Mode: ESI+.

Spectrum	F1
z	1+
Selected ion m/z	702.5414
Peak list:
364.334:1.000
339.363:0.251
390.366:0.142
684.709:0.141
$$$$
Likely formula C39H76NO7P ([M+H]+, ion C39H77NO7P+). Class: Glycerophospholipids. This scan alone may not settle the call. Estimated probability 0.92. RT = 58.2 min.
Peak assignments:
- 339.363 C23H47O+

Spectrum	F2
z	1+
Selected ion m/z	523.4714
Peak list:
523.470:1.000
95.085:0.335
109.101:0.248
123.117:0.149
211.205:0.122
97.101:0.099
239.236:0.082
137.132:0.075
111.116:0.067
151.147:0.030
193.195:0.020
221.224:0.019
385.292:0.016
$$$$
Ion formula probably C33H63O4+. RT = 58.3 min.
Peak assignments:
- 523.470 C33H63O4+ precursor
- 239.236 C16H31O+
- 211.205 C14H27O+
- 193.195 C14H25+
- 151.147 C11H19+
- 137.132 C10H17+
- 123.117 C9H15+
- 111.116 C8H15+
- 109.101 C8H13+
- 97.101 C7H13+
- 95.085 C7H11+

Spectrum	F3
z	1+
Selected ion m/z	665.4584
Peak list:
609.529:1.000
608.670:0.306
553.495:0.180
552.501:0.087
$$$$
Ion formula probably C42H64O4P+. What was isolated is the M+2 isotope of that ion. RT = 58.6 min

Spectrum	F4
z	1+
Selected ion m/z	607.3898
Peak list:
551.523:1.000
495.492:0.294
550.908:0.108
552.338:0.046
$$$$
Ion formula probably C38H56O4P+. This scan alone may not settle the call. Much of the strong signal is not assigned to this ion. RT = 58.6 min

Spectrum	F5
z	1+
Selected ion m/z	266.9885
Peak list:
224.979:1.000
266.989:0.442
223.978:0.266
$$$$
Reads as inorganic or metal-containing ion. Estimated probability 0.80. RT = 59.2 min

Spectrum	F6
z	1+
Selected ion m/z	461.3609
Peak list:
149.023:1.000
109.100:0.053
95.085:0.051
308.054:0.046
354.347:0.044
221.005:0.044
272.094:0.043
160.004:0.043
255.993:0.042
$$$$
Formula candidates: C29H49O4+ 0.57. If C29H49O4+: fragments: 149.023 C8H5O3+, 95.085 C7H11+. RT = 59.5 min

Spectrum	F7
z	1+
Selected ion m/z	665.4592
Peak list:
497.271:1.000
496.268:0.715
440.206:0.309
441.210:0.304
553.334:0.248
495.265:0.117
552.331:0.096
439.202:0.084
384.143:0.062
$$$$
Ion formula probably C42H64O4P+. What was isolated is the M+2 isotope of that ion. RT = 59.7 min

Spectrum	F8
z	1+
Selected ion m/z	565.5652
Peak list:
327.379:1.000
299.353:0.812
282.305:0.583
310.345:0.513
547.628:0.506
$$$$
The ion is C36H73N2O2+. This scan alone may not settle the call. Much of the strong signal is not assigned to this ion. RT = 60.0 min

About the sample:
Organism: Papio anubis
Acquired on: LTQ Orbitrap Velos (Thermo Scientific)
Preparation in this study: Lipid extraction from fetal left ventricle tissue; nanoACQUITY UPLC HSS T3 reverse-phase column, positive ESI, LTQ Orbitrap Velos, m/z 200-2000.
Material: fetal cardiac tissue
Study: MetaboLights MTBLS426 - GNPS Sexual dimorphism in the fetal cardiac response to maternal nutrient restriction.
